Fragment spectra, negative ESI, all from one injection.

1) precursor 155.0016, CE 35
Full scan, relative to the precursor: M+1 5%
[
59.0135: 100 = C2H3O2- (CH4O3S lost)
65.9216: 1
76.9697: 2
94.9802: 2
111.0195: 1
]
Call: Tentative composition C3H7O5S-. This spectrum alone may not be enough to confirm it. Elutes at 5.8 min.
Candidates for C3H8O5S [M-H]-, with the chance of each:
  LLQ, O=S(=O)(O)CC(O)CO: 45%
  2,2-dihydroxypropane-1-sulfonic acid, CC(O)(O)CS(=O)(=O)O: 3%
  none of these: 52%

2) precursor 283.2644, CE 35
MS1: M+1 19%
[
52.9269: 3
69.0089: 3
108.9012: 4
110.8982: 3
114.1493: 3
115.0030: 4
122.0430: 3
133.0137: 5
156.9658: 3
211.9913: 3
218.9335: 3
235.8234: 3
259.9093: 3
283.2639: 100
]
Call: Tentative composition C18H35O2-. Elutes at 5.7 min.

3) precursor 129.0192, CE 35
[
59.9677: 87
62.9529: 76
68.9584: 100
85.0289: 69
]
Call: Composition C5H5O4-; not identified further. Much of the strong signal is not assigned to this ion. The spectrum may be mixed. Elutes at 5.7 min.

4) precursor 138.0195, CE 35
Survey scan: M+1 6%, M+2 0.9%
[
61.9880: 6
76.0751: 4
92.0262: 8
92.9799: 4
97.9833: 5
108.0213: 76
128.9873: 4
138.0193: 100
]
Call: Likely formula C6H5NO3 ([M-H]-, ion C6H4NO3-). Elutes at 5.8 min.

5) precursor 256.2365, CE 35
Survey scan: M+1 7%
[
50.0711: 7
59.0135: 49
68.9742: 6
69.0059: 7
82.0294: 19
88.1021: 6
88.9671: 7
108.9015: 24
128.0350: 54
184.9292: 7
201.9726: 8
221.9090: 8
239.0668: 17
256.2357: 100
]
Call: Composition C16H31O2-; not identified further. What was isolated is the M+1 isotope of that ion. Elutes at 5.7 min.

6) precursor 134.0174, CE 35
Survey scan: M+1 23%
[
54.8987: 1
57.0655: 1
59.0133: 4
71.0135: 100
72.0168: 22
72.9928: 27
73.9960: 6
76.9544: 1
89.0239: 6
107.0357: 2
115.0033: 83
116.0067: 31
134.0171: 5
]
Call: [M-H]- of C4H6O5, probably Malic acid, O=C(O)CC(O)C(=O)O. What was isolated is the M+1 isotope of that ion. Elutes at 5.7 min.

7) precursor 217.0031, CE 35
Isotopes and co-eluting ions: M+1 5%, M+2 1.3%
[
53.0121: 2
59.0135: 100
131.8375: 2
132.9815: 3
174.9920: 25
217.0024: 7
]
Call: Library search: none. Tentative formulas, best first: C4H11O6P2- 0.48; C5H5N4O4S- 0.08. Losses from the precursor: C2H2O to 174.9920. Elutes at 5.8 min.

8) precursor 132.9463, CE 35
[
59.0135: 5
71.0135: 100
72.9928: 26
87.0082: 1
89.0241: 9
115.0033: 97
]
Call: Tentative composition CH3Cl2O3-. Another ion of the same compound would help confirm this. Much of the strong signal is not assigned to this ion. The spectrum may be mixed. Elutes at 5.8 min.

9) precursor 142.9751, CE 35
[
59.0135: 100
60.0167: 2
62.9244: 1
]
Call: Tentative composition C2H4ClO5-. Another ion of the same compound would help confirm this. The spectrum may be mixed. Elutes at 5.8 min.

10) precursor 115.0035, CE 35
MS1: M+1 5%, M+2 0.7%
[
59.0135: 39 = C2H3O2- (C2O2 lost)
70.9789: 35
71.0134: 100 = C3H3O2- (CO2 lost)
77.9631: 38
90.0250: 41
]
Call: Likely formula C4H4O4 ([M-H]-, ion C4H3O4-). Elutes at 5.7 min.
Candidates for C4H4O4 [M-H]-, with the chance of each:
  Fumaric acid, O=C(O)C=CC(=O)O: 26%
  oxido-(5-oxooxolan-2-ylidene)oxidanium, O=C1CCC(=[O+][O-])O1: 4%
  none of these: 70%

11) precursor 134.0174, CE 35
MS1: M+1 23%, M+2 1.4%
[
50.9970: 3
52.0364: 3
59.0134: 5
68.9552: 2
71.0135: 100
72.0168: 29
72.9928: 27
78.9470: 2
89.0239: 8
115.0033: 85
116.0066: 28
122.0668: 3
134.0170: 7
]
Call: [M-H]- of C4H6O5, probably Malic acid, O=C(O)CC(O)C(=O)O. What was isolated is the M+1 isotope of that ion. Elutes at 5.8 min.

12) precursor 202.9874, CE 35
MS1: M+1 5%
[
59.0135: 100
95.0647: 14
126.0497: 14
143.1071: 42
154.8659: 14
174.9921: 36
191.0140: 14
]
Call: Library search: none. No confident formula. Losses from the precursor: CO to 174.9921. Elutes at 5.7 min.

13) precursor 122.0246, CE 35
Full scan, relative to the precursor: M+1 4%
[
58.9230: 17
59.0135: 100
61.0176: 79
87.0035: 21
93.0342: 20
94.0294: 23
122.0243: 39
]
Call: Likely formula C6H5NO2 ([M-H]-, ion C6H4NO2-). Elutes at 5.8 min.

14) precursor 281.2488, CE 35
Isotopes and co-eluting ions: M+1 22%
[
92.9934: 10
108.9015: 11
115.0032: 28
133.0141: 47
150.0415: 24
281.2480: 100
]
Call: Tentative composition C18H33O2-. This scan alone may not settle the call. Much of the strong signal is not assigned to this ion. Elutes at 5.7 min.

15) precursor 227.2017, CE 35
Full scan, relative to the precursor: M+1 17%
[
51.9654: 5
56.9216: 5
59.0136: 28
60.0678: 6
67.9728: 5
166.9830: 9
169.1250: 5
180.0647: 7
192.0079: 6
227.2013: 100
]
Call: Composition C14H27O2-; not identified further. Elutes at 5.8 min.

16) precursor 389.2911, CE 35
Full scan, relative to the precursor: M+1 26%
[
59.0135: 100 = C2H3O2-
68.9672: 3
79.0276: 3
140.0720: 4
233.9755: 4
257.2810: 4
]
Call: Tentative composition C21H41O6-. Elutes at 5.8 min.

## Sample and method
Species: Vibrio cholerae
Instrument: Thermo Fusion Orbitrap
Strain: N16961 background
Method: hilic neg
Material: bacterial cells
This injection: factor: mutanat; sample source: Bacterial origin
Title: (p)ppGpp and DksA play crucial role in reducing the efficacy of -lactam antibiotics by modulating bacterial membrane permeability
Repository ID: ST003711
